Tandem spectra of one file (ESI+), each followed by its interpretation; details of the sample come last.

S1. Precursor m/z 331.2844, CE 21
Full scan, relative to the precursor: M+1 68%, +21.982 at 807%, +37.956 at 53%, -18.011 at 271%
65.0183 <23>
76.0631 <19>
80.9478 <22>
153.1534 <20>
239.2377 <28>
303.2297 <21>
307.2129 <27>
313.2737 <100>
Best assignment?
Precursor loses H2O to 313.2737. Eluted at 310 s.

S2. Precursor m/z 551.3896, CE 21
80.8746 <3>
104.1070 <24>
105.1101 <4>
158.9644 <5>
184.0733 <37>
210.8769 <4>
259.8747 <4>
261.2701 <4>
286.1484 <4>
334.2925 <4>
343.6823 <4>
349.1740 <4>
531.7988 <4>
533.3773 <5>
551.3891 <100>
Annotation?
Tentatively the lipid LPC 20:1 or its isomer PC O-20:1 (C28H56NO7P, [M+H]+). The selected precursor is its M+1 isotope peak. Eluted at 313 s.

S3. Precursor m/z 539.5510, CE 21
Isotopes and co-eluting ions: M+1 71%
256.2644 <87> = C16H34NO+
284.2941 <100> = C18H38NO+
416.1881 <16>
517.2535 <16>
539.5497 <28> = precursor
Annotation?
Ion formula probably C34H71N2O2+. Eluted at 322 s.

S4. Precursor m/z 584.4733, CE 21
89.0598 <33> = C4H9O2+
133.0796 <14>
133.0859 <34> = C6H13O3+
172.2043 <11>
177.1119 <12> = C8H17O4+
303.9723 <11>
355.8499 <13>
371.2269 <30> = C16H35O9+
584.4731 <100> = precursor
Annotation?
[M+NH4]+ of C30H62O9; a weak lead is CCCCCCCCCCCCCCOCCOCCOCCOCCOCCOCCOCCOCCO or something close to it. Likely class: Organooxygen compounds. Eluted at 304 s.
Ranked candidates for C30H62O9 [M+NH4]+: 0.34 CCCCCCCCCCCCCCOCCOCCOCCOCCOCCOCCOCCOCCO; 0.66 not listed

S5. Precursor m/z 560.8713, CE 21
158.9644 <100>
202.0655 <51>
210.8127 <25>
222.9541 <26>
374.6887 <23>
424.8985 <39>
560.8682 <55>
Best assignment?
Reads as inorganic or metal-containing ion. Eluted at 315 s.

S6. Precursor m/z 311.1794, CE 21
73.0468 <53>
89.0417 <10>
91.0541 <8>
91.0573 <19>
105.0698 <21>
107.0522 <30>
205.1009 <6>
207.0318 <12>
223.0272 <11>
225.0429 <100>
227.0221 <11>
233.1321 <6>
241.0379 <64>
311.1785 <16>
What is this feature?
No annotation. The spectrum may be mixed. Eluted at 330 s.

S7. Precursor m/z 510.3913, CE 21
104.1069 <47> = C5H14NO+
158.9647 <2>
166.2137 <2>
169.1567 <2>
180.0171 <2>
184.0730 <5> = C5H15NO4P+
369.3356 <3> = C23H45O3+
454.7973 <2>
467.3138 <2>
493.4105 <3>
510.3917 <100> = precursor
What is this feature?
C26H57NO6P+; most likely C26H56NO6P as [M+H]+. No structure assigned. Eluted at 328 s.

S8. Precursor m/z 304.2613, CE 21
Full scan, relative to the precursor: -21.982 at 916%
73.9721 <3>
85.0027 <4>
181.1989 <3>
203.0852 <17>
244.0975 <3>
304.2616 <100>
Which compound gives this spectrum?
The ion is C18H35NNaO+. This ion alone may not settle the call. Eluted at 312 s.

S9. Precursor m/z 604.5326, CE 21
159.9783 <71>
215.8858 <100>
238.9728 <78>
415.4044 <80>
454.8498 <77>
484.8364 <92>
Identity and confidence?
Reads as inorganic or metal-containing ion. The spectrum may be mixed. Eluted at 302 s.

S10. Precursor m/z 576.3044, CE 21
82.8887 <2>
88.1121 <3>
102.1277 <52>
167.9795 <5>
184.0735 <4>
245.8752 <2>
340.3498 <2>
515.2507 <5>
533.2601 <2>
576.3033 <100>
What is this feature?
Unknown. The spectrum may be mixed. Eluted at 302 s.

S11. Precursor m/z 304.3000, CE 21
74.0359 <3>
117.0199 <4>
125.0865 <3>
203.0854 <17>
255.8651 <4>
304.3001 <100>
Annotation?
Ion formula probably C21H38N+. Eluted at 311 s.

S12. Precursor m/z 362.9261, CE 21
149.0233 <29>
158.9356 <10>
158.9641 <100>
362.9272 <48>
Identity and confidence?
Probably not a sample metabolite as such: salt cluster ion, C5H5O10Na6+. A better scan would help confirm this. Eluted at 314 s.

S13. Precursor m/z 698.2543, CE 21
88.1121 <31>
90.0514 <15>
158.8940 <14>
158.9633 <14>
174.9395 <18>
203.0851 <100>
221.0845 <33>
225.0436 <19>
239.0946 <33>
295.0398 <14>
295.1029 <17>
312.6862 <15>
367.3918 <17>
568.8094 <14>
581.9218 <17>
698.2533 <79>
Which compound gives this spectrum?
Reads as siloxane background ion. A better scan would help confirm this. Eluted at 315 s.

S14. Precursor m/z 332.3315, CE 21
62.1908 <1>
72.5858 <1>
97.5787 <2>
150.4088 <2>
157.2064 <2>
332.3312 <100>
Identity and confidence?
The ion is C23H42N+. A better scan would help confirm this. Eluted at 340 s.

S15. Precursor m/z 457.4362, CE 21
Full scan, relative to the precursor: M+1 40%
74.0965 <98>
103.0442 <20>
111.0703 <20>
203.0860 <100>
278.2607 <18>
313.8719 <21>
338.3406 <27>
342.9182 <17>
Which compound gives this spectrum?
Tentative formulas, best first: C27H57N2O3+, score 0.60. If right, neutral C27H56N2O3, [M+H]+. Eluted at 313 s.

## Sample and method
Organism: Homo sapiens; human cytomegalovirus
Instrument: Thermo Orbitrap Exploris 240
Study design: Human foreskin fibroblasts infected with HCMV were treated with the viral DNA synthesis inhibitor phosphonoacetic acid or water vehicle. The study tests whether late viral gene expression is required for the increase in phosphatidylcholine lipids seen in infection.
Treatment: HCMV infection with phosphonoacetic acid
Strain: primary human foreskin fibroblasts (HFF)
Method: positive mode, reversed phase C18
Time: 72 hours post infection
Material: cultured primary fibroblast cells
Dose: 100 ug/mL
Dataset: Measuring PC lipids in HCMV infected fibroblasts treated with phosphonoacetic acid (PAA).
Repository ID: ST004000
